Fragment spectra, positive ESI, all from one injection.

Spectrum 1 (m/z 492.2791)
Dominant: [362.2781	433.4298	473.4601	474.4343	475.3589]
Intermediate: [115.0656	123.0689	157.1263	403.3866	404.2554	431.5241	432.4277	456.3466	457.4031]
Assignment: The ion is C23H42NO10+. A better scan would help confirm this. Much of the strong signal is not assigned to this ion. Elutes at 503 s.

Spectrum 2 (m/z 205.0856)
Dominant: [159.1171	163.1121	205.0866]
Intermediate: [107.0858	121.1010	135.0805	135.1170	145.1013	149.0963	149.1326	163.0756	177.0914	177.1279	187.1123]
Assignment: Ion formula probably C12H13O3+. A better scan would help confirm this. Elutes at 515 s.

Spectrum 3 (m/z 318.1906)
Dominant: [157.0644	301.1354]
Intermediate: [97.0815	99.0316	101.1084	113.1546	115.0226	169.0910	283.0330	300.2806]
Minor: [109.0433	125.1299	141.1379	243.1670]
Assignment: The ion is C15H28NO6+. A better scan would help confirm this. Much of the strong signal is not assigned to this ion. Elutes at 518 s.

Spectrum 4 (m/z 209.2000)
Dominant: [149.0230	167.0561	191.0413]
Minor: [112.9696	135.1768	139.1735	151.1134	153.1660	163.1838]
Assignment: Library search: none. No formula scored well. Elutes at 519 s.

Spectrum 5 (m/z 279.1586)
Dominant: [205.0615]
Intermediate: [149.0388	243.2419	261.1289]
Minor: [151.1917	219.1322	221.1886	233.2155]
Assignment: The ion is C16H23O4+. A better scan would help confirm this. Much of the strong signal is not assigned to this ion. Elutes at 525 s.

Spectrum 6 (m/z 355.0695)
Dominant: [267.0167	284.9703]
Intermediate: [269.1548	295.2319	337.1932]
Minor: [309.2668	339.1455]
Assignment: Likely siloxane background ion. A better scan would help confirm this. Confidence 0.93. Elutes at 533 s.

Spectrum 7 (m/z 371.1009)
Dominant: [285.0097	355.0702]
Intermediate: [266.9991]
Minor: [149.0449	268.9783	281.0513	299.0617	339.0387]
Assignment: Likely siloxane background ion. A better scan would help confirm this. Confidence 0.93. Elutes at 533 s.

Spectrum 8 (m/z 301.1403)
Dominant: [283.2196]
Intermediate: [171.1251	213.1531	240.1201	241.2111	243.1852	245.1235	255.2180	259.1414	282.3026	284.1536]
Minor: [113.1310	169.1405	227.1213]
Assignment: The ion is C16H22NaO4+. This ion alone may not settle the call. Much of the strong signal is not assigned to this ion. Elutes at 539 s.

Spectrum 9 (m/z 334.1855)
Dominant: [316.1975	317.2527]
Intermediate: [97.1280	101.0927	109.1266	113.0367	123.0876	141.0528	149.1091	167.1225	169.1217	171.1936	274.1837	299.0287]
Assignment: The ion is C15H28NO7+. A better scan would help confirm this. Much of the strong signal is not assigned to this ion. Elutes at 540 s.

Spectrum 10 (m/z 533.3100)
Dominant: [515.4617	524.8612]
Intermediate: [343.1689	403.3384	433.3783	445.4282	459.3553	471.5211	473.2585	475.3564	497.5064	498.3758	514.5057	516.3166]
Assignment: Ion formula probably C30H45O8+. A better scan would help confirm this. Much of the strong signal is not assigned to this ion. Elutes at 544 s.

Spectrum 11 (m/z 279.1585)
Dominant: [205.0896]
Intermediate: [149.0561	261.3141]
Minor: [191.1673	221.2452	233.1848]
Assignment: The ion is C16H23O4+. A better scan would help confirm this. Much of the strong signal is not assigned to this ion. Elutes at 549 s.

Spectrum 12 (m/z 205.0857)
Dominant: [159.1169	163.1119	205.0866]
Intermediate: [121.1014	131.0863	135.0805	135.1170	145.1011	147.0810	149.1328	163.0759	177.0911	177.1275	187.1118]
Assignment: Ion formula probably C12H13O3+. A better scan would help confirm this. Elutes at 552 s.

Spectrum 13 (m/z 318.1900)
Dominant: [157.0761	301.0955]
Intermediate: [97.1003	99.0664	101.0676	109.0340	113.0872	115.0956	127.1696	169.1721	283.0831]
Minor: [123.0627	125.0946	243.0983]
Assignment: The ion is C15H28NO6+. A better scan would help confirm this. Much of the strong signal is not assigned to this ion. Elutes at 554 s.

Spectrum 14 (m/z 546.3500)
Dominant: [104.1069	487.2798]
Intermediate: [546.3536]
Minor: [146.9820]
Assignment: Probably LPC 18:0, C26H54NO7P, as [M+Na]+. Confidence 0.70. Elutes at 558 s.
Assigned peaks: 104.1069: C5H14NO+; 487.2798: C23H45NaO7P+; 546.3536: C26H54NNaO7P+ precursor

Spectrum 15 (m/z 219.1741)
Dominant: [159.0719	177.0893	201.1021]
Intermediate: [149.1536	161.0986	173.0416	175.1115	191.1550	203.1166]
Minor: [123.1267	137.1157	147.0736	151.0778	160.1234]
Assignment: Ion formula probably C15H23O+. A better scan would help confirm this. Much of the strong signal is not assigned to this ion. Elutes at 564 s.

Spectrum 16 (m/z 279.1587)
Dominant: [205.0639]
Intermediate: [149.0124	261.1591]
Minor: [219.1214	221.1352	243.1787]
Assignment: The ion is C16H23O4+. A better scan would help confirm this. Much of the strong signal is not assigned to this ion. Elutes at 573 s.

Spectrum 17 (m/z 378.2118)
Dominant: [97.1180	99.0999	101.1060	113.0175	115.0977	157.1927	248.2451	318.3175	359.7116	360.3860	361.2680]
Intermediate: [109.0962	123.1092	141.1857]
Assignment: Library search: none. No formula scored well. Small ions: 115.0977 C4H11N4+. Elutes at 573 s.

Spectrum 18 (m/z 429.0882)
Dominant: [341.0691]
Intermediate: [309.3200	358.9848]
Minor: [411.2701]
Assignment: Likely siloxane background ion. A better scan would help confirm this. Confidence 0.93. Elutes at 576 s.

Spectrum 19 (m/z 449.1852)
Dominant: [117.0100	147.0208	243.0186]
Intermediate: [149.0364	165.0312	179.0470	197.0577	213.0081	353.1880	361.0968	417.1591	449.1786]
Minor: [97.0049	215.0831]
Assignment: Ion formula probably C20H35O7P2+. Confidence 0.58. Elutes at 579 s.
Assigned peaks: 97.0049: CH6O3P+; 147.0208: C5H8O3P+; 149.0364: C5H10O3P+; 165.0312: C5H10O4P+; 179.0470: C6H12O4P+; 213.0081: C5H11O5P2+; 215.0831: C10H16O3P+; 243.0186: C6H13O6P2+; 353.1880: C19H30O4P+; 361.0968: C15H23O6P2+; 417.1591: C19H31O6P2+

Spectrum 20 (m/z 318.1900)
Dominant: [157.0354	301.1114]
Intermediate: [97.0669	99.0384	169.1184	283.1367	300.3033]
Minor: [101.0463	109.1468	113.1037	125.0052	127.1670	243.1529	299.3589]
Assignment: The ion is C15H28NO6+. A better scan would help confirm this. Much of the strong signal is not assigned to this ion. Elutes at 580 s.

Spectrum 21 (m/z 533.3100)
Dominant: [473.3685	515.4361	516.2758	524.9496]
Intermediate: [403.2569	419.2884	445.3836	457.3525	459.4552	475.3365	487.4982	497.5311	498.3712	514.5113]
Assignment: Ion formula probably C30H45O8+. A better scan would help confirm this. Much of the strong signal is not assigned to this ion. Elutes at 583 s.

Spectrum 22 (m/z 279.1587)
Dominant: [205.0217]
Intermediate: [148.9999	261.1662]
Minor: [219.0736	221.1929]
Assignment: The ion is C16H23O4+. A better scan would help confirm this. Much of the strong signal is not assigned to this ion. Elutes at 593 s.

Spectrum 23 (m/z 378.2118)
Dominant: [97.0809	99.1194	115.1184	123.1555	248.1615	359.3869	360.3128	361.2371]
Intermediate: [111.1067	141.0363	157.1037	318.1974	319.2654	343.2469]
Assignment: Ion formula probably C17H32NO8+. This spectrum alone may not be enough to confirm it. Much of the strong signal is not assigned to this ion. Elutes at 593 s.

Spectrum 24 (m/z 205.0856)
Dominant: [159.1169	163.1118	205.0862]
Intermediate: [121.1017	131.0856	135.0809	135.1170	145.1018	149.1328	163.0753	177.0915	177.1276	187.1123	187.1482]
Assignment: Ion formula probably C12H13O3+. A better scan would help confirm this. Elutes at 594 s.

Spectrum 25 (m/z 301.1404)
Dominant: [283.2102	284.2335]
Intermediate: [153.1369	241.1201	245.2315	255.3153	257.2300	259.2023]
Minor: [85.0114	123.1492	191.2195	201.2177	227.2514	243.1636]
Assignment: The ion is C16H22NaO4+. This ion alone may not settle the call. Much of the strong signal is not assigned to this ion. Elutes at 597 s.

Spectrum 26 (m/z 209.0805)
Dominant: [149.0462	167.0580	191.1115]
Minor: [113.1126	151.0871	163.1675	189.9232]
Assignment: Ion formula probably C11H13O4+. Much of the strong signal is not assigned to this ion. Elutes at 610 s.

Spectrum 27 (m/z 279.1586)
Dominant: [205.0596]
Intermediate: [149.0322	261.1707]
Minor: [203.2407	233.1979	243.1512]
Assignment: The ion is C16H23O4+. A better scan would help confirm this. Much of the strong signal is not assigned to this ion. Elutes at 613 s.

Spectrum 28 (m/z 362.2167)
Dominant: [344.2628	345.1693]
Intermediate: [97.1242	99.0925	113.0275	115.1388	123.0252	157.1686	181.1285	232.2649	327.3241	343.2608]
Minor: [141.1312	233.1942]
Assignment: The ion is C17H32NO7+. A better scan would help confirm this. Much of the strong signal is not assigned to this ion. Elutes at 614 s.

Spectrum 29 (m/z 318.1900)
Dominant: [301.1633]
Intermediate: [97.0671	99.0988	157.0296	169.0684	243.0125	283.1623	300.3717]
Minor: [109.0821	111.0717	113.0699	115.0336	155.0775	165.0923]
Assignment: The ion is C15H28NO6+. A better scan would help confirm this. Elutes at 615 s.

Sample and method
Organism or sample type: Homo sapiens
Mass spectrometer: LTQ Orbitrap Velos
Study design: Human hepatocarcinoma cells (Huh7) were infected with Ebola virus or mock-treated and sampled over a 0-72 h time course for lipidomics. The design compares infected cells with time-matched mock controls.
Treatment: mock infection (no virus)
Method: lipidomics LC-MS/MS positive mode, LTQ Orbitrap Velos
Extract: chloroform/methanol lipid phase (MPLEx)
Time: 24 h
Material: hepatocarcinoma cell line cells
Study: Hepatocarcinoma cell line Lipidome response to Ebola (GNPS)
Keywords: omics, lipidomics, Ebola
MassIVE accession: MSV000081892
